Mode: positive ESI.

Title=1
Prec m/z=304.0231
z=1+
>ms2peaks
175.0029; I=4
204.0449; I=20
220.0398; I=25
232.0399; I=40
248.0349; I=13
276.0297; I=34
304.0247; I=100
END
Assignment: Likely metal adduct ion. tR 2374 s.

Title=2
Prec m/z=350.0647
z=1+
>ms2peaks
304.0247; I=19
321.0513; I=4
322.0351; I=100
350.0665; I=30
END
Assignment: No formula scored well. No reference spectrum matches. tR 2397 s.

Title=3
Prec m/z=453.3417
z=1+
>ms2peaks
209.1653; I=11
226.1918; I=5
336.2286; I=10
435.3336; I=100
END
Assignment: No formula scored well. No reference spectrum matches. tR 2401 s.

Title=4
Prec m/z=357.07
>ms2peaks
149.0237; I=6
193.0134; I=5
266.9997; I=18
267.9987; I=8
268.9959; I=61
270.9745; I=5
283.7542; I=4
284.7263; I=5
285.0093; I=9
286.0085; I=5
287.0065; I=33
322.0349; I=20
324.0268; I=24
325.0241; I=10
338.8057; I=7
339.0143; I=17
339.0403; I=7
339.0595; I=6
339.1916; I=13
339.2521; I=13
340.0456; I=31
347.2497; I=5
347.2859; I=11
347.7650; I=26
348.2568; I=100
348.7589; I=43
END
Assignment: No formula scored well. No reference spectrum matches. tR 2403 s.

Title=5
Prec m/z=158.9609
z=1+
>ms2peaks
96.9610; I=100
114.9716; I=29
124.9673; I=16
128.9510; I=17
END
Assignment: Likely inorganic or metal-containing ion. tR 2411 s.

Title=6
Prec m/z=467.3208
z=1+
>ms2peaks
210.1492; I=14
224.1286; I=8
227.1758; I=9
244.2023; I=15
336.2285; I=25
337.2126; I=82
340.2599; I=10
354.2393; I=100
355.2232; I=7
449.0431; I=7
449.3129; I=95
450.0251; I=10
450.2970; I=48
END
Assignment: No formula scored well. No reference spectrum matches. tR 2417 s.

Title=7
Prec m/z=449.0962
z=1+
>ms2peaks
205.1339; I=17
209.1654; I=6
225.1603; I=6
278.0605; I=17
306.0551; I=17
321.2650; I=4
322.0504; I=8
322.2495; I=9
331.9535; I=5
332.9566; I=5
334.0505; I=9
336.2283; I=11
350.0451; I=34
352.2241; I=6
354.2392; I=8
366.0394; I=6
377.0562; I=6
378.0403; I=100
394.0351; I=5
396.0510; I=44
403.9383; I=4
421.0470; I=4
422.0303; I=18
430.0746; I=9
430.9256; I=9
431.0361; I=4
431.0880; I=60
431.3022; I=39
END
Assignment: No formula scored well. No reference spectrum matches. tR 2429 s.

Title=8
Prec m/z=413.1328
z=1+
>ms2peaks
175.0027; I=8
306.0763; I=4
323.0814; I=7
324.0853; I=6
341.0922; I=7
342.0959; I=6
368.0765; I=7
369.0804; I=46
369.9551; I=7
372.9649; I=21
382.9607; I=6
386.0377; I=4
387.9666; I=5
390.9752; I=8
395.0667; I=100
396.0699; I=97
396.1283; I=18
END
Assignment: Likely iron adduct ion: FeC14H31NO9+. tR 2449 s.

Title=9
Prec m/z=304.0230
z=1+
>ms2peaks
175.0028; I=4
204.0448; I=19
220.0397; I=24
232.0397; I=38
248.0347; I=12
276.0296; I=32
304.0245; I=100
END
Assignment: Likely metal adduct ion. tR 2458 s.

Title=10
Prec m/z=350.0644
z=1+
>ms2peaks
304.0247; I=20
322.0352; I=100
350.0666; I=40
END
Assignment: No formula scored well. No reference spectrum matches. tR 2459 s.

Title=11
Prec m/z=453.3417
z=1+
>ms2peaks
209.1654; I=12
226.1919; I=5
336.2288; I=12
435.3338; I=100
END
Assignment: No formula scored well. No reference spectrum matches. tR 2464 s.

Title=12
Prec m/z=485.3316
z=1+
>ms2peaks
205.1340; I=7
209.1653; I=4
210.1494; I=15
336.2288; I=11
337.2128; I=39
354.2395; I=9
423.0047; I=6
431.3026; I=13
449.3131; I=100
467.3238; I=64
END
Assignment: No formula scored well. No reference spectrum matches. tR 2478 s.

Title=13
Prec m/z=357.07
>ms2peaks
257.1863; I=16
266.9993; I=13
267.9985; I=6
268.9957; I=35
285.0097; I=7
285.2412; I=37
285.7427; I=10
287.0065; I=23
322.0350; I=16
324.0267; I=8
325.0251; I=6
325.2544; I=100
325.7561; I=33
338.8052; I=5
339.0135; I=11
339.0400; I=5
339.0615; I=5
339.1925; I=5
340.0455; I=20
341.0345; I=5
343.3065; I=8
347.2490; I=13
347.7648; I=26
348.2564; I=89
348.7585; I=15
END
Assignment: No formula scored well. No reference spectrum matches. tR 2491 s.

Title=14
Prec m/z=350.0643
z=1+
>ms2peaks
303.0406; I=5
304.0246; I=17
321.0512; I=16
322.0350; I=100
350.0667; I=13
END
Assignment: No formula scored well. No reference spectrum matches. tR 2522 s.

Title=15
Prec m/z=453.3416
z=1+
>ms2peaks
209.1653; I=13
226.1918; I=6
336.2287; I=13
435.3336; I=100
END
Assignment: No formula scored well. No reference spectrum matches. tR 2525 s.

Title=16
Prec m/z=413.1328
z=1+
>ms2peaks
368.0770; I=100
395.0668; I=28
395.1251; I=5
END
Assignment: No formula scored well. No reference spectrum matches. tR 2531 s.

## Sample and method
Source given for the study: environmental samples
Instrument: LTQ Orbitrap Velos Pro
Treatment: DBNPA biocide
Material: stream water
Microcosm type: biotic
Setting: East Elk stream
Health: hydraulic fracturing unimpacted
Time: day 0
Project: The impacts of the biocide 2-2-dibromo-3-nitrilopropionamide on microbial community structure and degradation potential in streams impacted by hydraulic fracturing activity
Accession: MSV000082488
